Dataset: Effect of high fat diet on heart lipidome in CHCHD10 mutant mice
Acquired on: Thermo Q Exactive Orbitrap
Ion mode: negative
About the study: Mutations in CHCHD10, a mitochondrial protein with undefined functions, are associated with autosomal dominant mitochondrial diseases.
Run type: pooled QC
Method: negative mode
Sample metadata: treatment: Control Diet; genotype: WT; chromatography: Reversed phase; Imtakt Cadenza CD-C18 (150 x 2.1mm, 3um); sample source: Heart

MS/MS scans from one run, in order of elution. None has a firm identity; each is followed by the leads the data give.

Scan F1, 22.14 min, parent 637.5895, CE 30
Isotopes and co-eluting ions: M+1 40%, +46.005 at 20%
63.9021(5%)
96.8638(6%)
100.0641(6%)
325.0226(7%)
325.3220(65%) C20H41N2O-
496.4380(6%) C30H58NO4-
591.5830(100%) C38H75N2O2- loss of CH2O2
604.0768(9%)
626.7026(7%)
Result: Tentative composition C39H77N2O4-. Estimated probability 0.85.

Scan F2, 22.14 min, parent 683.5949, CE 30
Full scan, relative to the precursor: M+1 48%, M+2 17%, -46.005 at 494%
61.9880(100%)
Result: Tentative composition C40H79N2O6-. This ion alone may not settle the call. Estimated probability 0.83.

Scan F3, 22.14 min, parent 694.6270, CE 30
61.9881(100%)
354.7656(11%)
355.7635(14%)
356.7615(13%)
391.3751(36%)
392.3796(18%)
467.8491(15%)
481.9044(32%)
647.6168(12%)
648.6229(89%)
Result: Tentative composition C43H82NO5-. The selected precursor is its M+2 isotope peak. The spectrum may be mixed.

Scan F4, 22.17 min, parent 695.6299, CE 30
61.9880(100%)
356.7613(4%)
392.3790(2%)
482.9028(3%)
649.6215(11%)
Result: Tentative formulas, best first: C42H83N2O5-, score 0.39. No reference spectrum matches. The spectrum may be mixed.

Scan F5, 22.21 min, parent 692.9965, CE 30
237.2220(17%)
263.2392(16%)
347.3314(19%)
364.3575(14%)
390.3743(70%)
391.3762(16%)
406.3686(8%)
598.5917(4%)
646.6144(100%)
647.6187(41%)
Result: Likely inorganic or metal-containing ion. A better scan would help confirm this. Estimated probability 0.78. The spectrum may be mixed.

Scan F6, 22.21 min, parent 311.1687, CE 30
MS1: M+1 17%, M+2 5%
119.0344(1%)
148.1811(1%)
183.0114(8%) C8H7O3S-
311.1687(100%) precursor
Result: C17H27O3S-; most likely C17H28O3S as [M-H]-. No structure assigned. Estimated probability 0.88.
Chance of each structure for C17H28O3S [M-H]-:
C11-LAS, CCCCCCC(CCCC)c1ccc(S(=O)(=O)O)cc1 (0.30)
4-undecan-3-ylbenzenesulfonic acid, CCCCCCCCC(CC)c1ccc(S(=O)(=O)O)cc1 (0.14)
4-undecylbenzenesulfonic acid, CCCCCCCCCCCc1ccc(S(=O)(=O)O)cc1 (0.03)
something else (0.53)

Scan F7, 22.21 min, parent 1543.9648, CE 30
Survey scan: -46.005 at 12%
78.9590(37%) O3P-
91.8051(8%)
91.8101(10%)
152.9956(62%) C3H6O5P-
279.2328(100%) C18H31O2-
280.2366(25%)
283.2414(8%)
327.2315(18%) C15H36O5P-
415.2240(8%)
789.3129(6%)
Result: Tentative composition C89H141O17P2-. A better scan would help confirm this. Estimated probability 0.71.

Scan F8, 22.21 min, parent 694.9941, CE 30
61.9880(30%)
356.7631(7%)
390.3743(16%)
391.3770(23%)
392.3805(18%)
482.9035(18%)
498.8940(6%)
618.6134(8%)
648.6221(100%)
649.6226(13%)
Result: Likely inorganic or metal-containing ion. A better scan would help confirm this. Estimated probability 0.78. The spectrum may be mixed.

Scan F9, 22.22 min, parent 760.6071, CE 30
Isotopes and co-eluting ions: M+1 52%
68.9955(43%) CH2NaO2-
96.9600(6%)
112.9856(100%) C2H2NaO4-
139.0071(56%)
246.2611(6%)
372.2747(6%) C20H38NO5-
523.9823(7%)
535.3043(6%)
586.7951(6%)
604.4727(7%)
Result: Tentative composition C44H83NNaO7-. This ion alone may not settle the call. Estimated probability 0.58.

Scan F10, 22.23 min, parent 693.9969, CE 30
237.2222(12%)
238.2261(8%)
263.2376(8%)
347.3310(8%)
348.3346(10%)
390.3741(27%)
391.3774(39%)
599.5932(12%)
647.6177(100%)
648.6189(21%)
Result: Likely inorganic or metal-containing ion. A better scan would help confirm this. Estimated probability 0.78. The spectrum may be mixed.

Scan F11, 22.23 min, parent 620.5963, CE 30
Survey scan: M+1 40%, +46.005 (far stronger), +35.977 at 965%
141.1027(6%)
237.2216(30%) C16H29O-
263.2377(12%) C18H31O-
266.2505(7%)
321.3159(36%) C22H41O-
338.3423(24%) C22H44NO-
364.3593(100%) C24H46NO-
380.3539(10%) C24H46NO2-
527.6716(6%)
620.5990(57%) precursor
Result: A weak lead: Cer 40:1;O2, C40H79NO3, [M-H]-. Estimated probability 0.61.

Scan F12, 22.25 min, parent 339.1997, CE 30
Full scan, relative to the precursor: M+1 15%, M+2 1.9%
69.0610(1%)
183.0119(9%) C8H7O3S-
205.1816(1%) C11H25O3-
337.1785(1%)
339.1997(100%) precursor
Result: Tentative composition C19H31O3S-. Estimated probability 0.53.

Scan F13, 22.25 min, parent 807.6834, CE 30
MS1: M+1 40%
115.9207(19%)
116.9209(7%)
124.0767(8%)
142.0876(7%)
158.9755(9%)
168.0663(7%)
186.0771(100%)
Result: Formula: undetermined. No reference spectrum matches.

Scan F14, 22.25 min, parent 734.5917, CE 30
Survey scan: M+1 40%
68.9956(45%) CF3-
112.9855(100%) C2F3O2-
229.9808(3%)
308.9355(2%)
313.6856(2%)
417.3133(3%)
718.0272(3%)
Result: A weak lead: Cer 40:1;O2, C40H79NO3, [M+CF3COO]-. This ion alone may not settle the call. Estimated probability 0.58.

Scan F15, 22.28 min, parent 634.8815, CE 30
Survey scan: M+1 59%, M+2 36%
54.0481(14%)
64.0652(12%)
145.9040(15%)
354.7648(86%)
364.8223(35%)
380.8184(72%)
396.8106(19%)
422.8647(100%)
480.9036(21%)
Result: Likely inorganic or metal-containing ion. Estimated probability 0.80.

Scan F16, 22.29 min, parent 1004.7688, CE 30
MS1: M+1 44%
74.4966(16%)
78.6463(16%)
80.3111(14%)
89.4639(14%)
90.3312(15%)
183.3757(19%)
242.3861(16%)
283.2639(75%) C18H35O2-
303.2322(100%) C20H31O2-
461.4127(22%) C27H58O3P-
Result: Tentative composition C59H107NO9P-. Estimated probability 0.81.
Chance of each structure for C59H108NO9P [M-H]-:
CCC=CCC=CCC=CCC=CCCCCCCC(=O)OC(COC(=O)CCCCCCCCCCCCCCCCC)COP(=O)(O)OCCNC(=O)CCCCCCCCCCCCCCC (0.22)
CCC=CCC=CCC=CCC=CCCCCCCC(=O)OCC(COP(=O)(O)OCCNC(=O)CCCCCCCCCCCCCCC)OC(=O)CCCCCCCCCCCCCCCCC (0.06)
CCCCCC=CCC=CCC=CCC=CCCCC(=O)OC(COC(=O)CCCCCCCCCCCCCCCCC)COP(=O)(O)OCCNC(=O)CCCCCCCCCCCCCCC (0.03)
something else (0.69)

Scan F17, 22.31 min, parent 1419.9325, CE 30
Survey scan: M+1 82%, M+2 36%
78.9591(30%) O3P-
152.9956(54%) C3H6O5P-
227.8124(7%)
253.2167(30%) C16H29O2-
277.2202(8%)
278.1141(7%)
279.2332(100%) C18H31O2-
367.0424(8%) C12H16O11P-
604.0580(7%)
789.3434(8%)
Result: C79H137O17P2-; most likely C79H138O17P2 as [M-H]-. No structure assigned. Class: Glycerophospholipids. Estimated probability 0.86.

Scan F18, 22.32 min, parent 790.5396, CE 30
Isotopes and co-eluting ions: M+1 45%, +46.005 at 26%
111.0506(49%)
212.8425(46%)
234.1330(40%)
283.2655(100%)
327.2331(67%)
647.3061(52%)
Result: Tentative composition C45H77NO8P-.

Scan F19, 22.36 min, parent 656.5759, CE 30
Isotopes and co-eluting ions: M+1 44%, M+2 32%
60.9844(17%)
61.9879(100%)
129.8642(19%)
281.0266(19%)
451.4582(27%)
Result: Likely inorganic or metal-containing ion. Estimated probability 0.65.

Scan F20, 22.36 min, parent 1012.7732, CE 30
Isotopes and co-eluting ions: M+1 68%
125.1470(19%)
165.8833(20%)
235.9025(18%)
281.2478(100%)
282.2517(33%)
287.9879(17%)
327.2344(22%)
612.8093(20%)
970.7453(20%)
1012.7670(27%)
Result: Tentative composition C61H107NO8P-.

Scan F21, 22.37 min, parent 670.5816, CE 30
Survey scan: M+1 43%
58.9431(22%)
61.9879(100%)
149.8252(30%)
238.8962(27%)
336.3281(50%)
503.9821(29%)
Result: Likely inorganic or metal-containing ion. Estimated probability 0.65.

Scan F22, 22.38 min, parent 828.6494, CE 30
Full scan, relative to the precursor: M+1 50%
98.0222(4%)
198.9027(4%)
281.2485(100%) C18H33O2-
367.3591(34%) C24H47O2-
435.1213(4%)
466.9035(5%)
467.2867(5%)
508.3894(4%)
694.1721(4%)
828.6403(5%) precursor
Result: Probably PE 42:1, C47H92NO8P, as [M-H]-. Estimated probability 0.84.

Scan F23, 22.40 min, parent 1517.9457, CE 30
78.9588(8%) O3P-
91.8066(10%)
95.8199(5%)
114.0024(5%)
152.9957(22%)
180.4523(5%)
279.2327(100%) C18H31O2-
505.4977(5%)
1048.6554(6%)
1196.9976(6%)
Result: Probably CL 76:12, C85H142O17P2, as [M+Na-2H]-. This ion alone may not settle the call. Estimated probability 0.72.

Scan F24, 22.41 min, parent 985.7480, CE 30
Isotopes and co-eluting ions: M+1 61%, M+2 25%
125.0642(6%)
255.2330(100%) C16H31O2-
277.8990(7%)
281.2487(70%) C18H33O2-
372.2918(8%)
372.3422(7%)
602.3544(8%)
Result: C56H106O11P-; most likely C56H107O11P as [M-H]-. No structure assigned. Estimated probability 0.72.
Chance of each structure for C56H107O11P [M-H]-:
CCCCCCCCC=CCCCCCCCC(=O)OCC(COP(=O)(O)OCC(CO)OC(=O)CCCCCCCCCCC)OC(=O)CCCCCCCCCCCCCCCCCCC (0.11)
CCCCCCCCC=CCCCCCCCC(=O)OCC(COP(=O)(O)OCC(CO)OC(=O)CCCCCCCCCCCCCCC)OC(=O)CCCCCCCCCCCCCCC (0.07)
CCCCCCCCC=CCCCCCCCC(=O)OC(CO)COP(=O)(O)OCC(COC(=O)CCCCCCCCCCC)OC(=O)CCCCCCCCCCCCCCCCCCC (0.06)
CCCCCCCCC=CCCCCCCCCCCCC(=O)OC(COC(=O)CCCCCCCCCCC)COP(=O)(O)OCC(CO)OC(=O)CCCCCCCCCCCCCCC (0.04)
CCCCC=CCCCCCCCC(=O)OCC(COP(=O)(O)OCC(CO)OC(=O)CCCCCCCCCCCCCCC)OC(=O)CCCCCCCCCCCCCCCCCCC (0.04)
something else (0.68)

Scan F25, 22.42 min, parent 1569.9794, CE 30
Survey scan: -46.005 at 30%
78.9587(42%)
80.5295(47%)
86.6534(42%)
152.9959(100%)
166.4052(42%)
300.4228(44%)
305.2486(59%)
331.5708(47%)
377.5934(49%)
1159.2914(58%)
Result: Tentative composition C91H143O17P2-. Some main peaks are unassigned, so the spectrum may be mixed.

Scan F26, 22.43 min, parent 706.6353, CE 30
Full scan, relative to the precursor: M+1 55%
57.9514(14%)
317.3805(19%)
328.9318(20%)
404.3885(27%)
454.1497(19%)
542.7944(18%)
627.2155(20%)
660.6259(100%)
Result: Tentative composition C44H84NO5-.

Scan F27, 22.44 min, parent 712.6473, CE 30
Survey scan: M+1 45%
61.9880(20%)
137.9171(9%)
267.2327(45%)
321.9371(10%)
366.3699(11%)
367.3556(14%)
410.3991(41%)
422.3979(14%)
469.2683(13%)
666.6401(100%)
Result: Tentative formulas, best first: C43H86NO6-, score 0.84. Assuming C43H86NO6-: peaks explained: 666.6401 C42H84NO4-, 410.3991 C26H52NO2-, 267.2327 C17H31O2-. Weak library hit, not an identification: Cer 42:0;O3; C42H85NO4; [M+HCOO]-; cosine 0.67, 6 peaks.

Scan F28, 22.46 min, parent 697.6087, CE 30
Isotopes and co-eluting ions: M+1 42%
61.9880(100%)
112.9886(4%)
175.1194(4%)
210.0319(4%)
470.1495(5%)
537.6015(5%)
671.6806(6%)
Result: Tentative formulas, best first: C41H81N2O6-, score 0.12. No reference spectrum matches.

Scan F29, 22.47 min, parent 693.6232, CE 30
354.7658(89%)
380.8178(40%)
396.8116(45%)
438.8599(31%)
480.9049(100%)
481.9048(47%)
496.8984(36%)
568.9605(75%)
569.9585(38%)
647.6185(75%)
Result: Composition C43H82NO5-; not identified further. The selected precursor is its M+1 isotope peak. The spectrum may be mixed.

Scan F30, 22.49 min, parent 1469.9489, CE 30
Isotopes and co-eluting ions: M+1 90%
78.9589(29%) O3P-
96.9694(4%) H2O4P-
152.9958(55%) C3H6O5P-
253.2173(43%) C16H29O2-
253.2412(3%)
279.2328(100%) C18H31O2-
389.2111(4%)
415.2236(7%)
433.2332(3%)
1222.9624(3%)
Result: A weak lead: CL 74:11, C83H140O17P2, [M-H]-. A better scan would help confirm this. Estimated probability 0.69.

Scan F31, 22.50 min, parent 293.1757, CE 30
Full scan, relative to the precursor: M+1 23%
71.0137(7%) C3H3O2-
136.0894(3%)
192.1160(8%)
193.1599(24%) C13H21O-
220.1469(52%) C14H20O2-•
221.1547(100%) C14H21O2- loss of C3H4O2
236.1053(91%) C13H16O4-•
249.1624(2%)
249.1862(9%) C16H25O2- loss of CO2
293.1771(18%) precursor
Result: [M-H]- of C17H26O4; probably CC(C)(C)C1=CC(O)(CCC(=O)O)C=C(C(C)(C)C)C1=O or a near isomer. Estimated probability 0.83.
Chance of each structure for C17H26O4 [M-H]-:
CC(C)(C)C1=CC(O)(CCC(=O)O)C=C(C(C)(C)C)C1=O (0.46)
something else (0.54)

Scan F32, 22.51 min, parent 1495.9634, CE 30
78.9590(20%) O3P-
96.9696(3%)
152.9958(41%) C3H6O5P-
279.2329(100%) C18H31O2-
280.2375(3%)
327.2320(4%)
415.2258(8%) C21H36O6P-
433.2339(3%)
695.4658(4%)
743.4631(3%)
Result: C85H141O17P2-; most likely C85H142O17P2 as [M-H]-. No structure assigned. Class: Glycerophospholipids. Estimated probability 0.75.

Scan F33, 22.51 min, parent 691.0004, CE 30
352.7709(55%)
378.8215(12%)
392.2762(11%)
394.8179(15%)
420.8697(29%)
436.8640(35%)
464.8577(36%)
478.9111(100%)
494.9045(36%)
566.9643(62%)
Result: Likely inorganic or metal-containing ion. Estimated probability 0.80.

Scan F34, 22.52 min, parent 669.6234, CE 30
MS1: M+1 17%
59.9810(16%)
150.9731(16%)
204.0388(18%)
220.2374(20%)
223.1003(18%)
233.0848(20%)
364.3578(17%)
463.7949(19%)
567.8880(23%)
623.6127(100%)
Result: Composition C41H82NO5-; not identified further. The selected precursor is its M+1 isotope peak.
